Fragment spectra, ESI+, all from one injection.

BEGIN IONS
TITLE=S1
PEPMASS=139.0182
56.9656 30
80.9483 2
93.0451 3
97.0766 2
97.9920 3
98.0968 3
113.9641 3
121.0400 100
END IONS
Reads as calcium adduct ion (CaC4H7N2O+). Retention 36.5 min.

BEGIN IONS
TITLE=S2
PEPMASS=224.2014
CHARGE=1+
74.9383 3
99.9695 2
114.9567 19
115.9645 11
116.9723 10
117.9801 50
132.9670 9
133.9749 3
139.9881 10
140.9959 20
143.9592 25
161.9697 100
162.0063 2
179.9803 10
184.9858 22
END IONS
Likely inorganic or metal-containing ion. Retention 36.5 min.

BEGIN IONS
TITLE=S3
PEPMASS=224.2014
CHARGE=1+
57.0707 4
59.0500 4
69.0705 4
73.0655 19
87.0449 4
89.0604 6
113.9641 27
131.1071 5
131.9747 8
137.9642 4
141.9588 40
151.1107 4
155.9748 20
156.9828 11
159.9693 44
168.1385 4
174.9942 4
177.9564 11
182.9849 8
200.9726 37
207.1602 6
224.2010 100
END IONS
Composition C14H26NO+; not identified further. Much of the strong signal is not assigned to this ion. Retention 36.5 min.

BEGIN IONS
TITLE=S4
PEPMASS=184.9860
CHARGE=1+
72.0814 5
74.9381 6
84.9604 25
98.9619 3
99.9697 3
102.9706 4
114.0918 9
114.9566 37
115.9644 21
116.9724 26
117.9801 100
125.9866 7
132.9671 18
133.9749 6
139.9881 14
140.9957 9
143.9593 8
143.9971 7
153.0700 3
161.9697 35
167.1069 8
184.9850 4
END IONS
Likely inorganic or metal-containing ion. Retention 36.5 min.

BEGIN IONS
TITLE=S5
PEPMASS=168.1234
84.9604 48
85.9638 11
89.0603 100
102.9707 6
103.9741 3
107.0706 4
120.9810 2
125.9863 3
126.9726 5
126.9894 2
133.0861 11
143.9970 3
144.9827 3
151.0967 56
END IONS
Tentatively Triethylene glycol, OCCOCCOCCO or a related isomer (C6H14O4, [M+NH4]+). Class: Organooxygen compounds. Retention 36.5 min.
Candidates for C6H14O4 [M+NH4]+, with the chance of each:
  Triethylene glycol, OCCOCCOCCO, p=49%
  other, p=51%
Annotated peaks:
  151.0967 = C6H15O4+ (NH3 lost)
  133.0861 = C6H13O3+ (H2O + NH3 lost)
  107.0706 = C4H11O3+ (C2H7NO lost)
  89.0603 = C4H9O2+ (C2H9NO2 lost)

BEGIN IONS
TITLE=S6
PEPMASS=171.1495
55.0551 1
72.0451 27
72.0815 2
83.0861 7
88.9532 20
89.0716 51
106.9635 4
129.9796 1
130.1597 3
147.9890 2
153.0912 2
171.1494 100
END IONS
[M+H]+ of C9H18N2O; best candidate, uncertain: 3-Cyclohexyl-1,1-dimethylurea, CN(C)C(=O)NC1CCCCC1. Retention 36.5 min.
Candidates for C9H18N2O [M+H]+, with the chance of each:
  3-Cyclohexyl-1,1-dimethylurea, CN(C)C(=O)NC1CCCCC1, p=55%
  other, p=45%
Annotated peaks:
  171.1494 = precursor
  89.0716 = C3H9N2O+ (C6H10 lost)
  83.0861 = C6H11+ (C3H8N2O lost)
  72.0815 = C4H10N+ (C5H9NO lost)
  72.0451 = C3H6NO+ (C6H13N lost)

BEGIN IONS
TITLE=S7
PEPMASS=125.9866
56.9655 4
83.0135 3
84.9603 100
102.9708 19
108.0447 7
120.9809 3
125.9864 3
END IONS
Reads as calcium adduct ion (CaC3H4NO2+). Retention 36.6 min.

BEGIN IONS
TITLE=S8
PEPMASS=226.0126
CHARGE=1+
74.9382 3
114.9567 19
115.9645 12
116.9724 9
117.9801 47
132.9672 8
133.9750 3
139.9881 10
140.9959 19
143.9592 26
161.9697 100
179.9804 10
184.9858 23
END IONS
Likely inorganic or metal-containing ion. Retention 36.6 min.

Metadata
Organism: Piper sarmentosum
Instrument: Q Exactive
Material: leaf
Data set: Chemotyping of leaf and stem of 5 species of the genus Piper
Tags: piper
